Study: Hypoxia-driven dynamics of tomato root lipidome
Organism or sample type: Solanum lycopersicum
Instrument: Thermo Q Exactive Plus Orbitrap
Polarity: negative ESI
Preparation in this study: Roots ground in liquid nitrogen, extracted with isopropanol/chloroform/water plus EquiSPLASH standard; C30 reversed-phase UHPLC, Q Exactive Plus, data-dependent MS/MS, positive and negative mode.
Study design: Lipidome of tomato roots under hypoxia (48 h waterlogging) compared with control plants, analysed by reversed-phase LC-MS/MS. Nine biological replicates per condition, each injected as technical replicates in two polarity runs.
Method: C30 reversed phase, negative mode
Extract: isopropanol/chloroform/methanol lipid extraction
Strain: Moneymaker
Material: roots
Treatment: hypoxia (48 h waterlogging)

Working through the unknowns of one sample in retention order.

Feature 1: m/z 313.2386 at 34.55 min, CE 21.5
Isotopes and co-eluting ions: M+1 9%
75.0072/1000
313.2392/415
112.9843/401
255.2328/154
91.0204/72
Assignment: Likely formula C18H34O4 ([M-H]-, ion C18H33O4-). Some main peaks are unassigned, so the spectrum may be mixed.

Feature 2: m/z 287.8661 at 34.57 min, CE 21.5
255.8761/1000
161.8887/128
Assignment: Likely inorganic or metal-containing ion. A better scan would help confirm this. Confidence 0.78.

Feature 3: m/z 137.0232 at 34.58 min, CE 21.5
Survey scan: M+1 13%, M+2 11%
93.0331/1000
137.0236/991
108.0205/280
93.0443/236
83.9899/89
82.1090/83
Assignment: Precursor loses CO2 to 93.0331. No formula scored well. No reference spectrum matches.

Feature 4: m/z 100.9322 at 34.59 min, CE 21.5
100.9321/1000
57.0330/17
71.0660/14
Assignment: Likely inorganic or metal-containing ion. A better scan would help confirm this. Confidence 0.78.

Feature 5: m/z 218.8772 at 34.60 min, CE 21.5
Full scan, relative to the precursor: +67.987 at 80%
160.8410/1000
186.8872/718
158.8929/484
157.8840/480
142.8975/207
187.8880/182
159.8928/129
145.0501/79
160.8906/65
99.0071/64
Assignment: Likely inorganic or metal-containing ion. Confidence 0.80.

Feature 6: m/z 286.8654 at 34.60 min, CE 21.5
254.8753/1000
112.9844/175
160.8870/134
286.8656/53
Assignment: Likely inorganic or metal-containing ion. A better scan would help confirm this. Confidence 0.78.

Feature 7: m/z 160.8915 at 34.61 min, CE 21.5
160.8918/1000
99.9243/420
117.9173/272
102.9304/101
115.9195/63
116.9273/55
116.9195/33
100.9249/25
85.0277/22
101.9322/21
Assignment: Likely inorganic or metal-containing ion. Confidence 0.80. The spectrum may be mixed.

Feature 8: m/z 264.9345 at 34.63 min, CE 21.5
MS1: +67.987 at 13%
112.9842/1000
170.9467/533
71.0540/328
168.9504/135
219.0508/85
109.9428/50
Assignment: Likely inorganic or metal-containing ion. Confidence 0.80.

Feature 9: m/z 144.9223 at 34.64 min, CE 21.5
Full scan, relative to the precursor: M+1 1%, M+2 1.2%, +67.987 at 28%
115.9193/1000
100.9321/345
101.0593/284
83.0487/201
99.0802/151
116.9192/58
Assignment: Likely inorganic or metal-containing ion. Confidence 0.80.

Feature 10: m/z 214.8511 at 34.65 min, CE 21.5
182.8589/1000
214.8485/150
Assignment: Likely inorganic or metal-containing ion. A better scan would help confirm this. Confidence 0.78. The spectrum may be mixed.

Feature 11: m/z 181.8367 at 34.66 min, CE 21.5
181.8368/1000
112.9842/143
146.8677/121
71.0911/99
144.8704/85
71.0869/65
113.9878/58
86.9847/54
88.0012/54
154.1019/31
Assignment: Likely inorganic or metal-containing ion. Confidence 0.80.

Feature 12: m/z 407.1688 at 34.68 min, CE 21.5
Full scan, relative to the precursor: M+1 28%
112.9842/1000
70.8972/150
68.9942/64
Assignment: Ion formula C19H26F3O6-; adduct and structure open. This ion alone may not settle the call.

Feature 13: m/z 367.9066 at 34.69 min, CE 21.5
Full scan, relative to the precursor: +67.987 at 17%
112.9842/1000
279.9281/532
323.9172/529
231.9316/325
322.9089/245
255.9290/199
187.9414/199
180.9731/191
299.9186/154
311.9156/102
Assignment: Likely inorganic or metal-containing ion. Confidence 0.80.

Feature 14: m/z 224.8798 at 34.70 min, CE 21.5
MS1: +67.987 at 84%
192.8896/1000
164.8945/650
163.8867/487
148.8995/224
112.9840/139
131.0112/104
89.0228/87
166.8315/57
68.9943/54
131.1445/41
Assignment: Likely inorganic or metal-containing ion. Confidence 0.80.

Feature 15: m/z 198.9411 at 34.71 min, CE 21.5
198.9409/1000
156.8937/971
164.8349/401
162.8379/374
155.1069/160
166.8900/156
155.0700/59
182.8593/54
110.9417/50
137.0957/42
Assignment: Likely inorganic or metal-containing ion. Confidence 0.80. The spectrum may be mixed.

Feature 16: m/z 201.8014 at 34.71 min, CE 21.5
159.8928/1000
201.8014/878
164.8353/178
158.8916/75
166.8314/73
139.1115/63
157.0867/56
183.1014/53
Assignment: Likely inorganic or metal-containing ion. Confidence 0.80. The spectrum may be mixed.

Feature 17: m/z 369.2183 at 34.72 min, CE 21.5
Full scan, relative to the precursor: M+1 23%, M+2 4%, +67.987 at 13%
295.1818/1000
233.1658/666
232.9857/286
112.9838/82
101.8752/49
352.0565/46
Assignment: Formula candidates: C22H29N2O3- (score 0.69, explains 55%). The first would be C22H30N2O3 as [M-H]-. Under C22H29N2O3-: fragments: 295.1818 C19H23N2O-, 233.1658 C14H21N2O-. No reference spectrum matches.

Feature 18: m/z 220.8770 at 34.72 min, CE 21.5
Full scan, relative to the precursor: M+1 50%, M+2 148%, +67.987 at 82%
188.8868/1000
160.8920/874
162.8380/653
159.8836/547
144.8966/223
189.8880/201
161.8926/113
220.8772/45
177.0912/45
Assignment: Likely inorganic or metal-containing ion. Confidence 0.80.

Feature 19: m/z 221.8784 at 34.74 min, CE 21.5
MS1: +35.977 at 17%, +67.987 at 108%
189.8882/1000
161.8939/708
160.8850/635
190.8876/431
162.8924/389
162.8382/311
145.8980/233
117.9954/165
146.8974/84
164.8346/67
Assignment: Likely inorganic or metal-containing ion. Confidence 0.80.

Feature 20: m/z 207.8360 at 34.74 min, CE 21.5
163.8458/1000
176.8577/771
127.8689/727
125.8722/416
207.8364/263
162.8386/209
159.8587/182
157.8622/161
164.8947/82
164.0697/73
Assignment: Likely inorganic or metal-containing ion. Confidence 0.80. The spectrum may be mixed.

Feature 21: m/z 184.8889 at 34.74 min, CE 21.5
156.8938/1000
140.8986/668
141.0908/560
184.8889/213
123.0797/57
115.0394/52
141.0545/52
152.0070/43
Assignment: Precursor loses CO to 156.8938, CO2 to 140.8986. No formula scored well. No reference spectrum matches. The spectrum may be mixed.

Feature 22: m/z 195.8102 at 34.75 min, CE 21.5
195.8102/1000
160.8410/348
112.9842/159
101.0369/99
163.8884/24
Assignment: Likely inorganic or metal-containing ion. Confidence 0.80.

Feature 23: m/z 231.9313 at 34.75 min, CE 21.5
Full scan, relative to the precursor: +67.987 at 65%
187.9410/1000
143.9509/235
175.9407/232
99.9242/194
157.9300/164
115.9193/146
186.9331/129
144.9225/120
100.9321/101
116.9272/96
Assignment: Likely inorganic or metal-containing ion. Confidence 0.80.

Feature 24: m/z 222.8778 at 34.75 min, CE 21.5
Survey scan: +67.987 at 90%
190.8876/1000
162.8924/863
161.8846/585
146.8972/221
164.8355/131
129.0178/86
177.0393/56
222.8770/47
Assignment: Likely inorganic or metal-containing ion. Confidence 0.80.

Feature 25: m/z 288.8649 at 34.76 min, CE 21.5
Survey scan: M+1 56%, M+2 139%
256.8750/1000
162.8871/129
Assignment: Likely inorganic or metal-containing ion. Confidence 0.65.

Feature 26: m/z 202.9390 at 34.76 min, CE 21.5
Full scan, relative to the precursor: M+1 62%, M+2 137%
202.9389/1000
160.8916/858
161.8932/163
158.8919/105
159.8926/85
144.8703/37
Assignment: Likely inorganic or metal-containing ion. Confidence 0.80.

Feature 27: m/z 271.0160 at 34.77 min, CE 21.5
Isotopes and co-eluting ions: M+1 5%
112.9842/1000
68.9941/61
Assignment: Likely inorganic or metal-containing ion. Confidence 0.80.

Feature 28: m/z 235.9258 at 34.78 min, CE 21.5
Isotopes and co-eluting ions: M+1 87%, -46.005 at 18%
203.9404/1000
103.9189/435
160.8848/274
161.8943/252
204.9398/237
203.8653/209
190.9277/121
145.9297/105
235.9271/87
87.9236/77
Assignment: Likely inorganic or metal-containing ion. Confidence 0.80.

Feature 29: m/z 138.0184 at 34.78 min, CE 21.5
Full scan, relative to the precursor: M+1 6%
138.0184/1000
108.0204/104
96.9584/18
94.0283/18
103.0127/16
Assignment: Likely inorganic or metal-containing ion. A better scan would help confirm this. Confidence 0.78.

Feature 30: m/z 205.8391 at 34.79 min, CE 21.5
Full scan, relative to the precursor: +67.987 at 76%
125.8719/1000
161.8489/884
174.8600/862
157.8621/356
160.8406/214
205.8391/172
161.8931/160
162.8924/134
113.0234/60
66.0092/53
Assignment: Likely inorganic or metal-containing ion. Confidence 0.80.
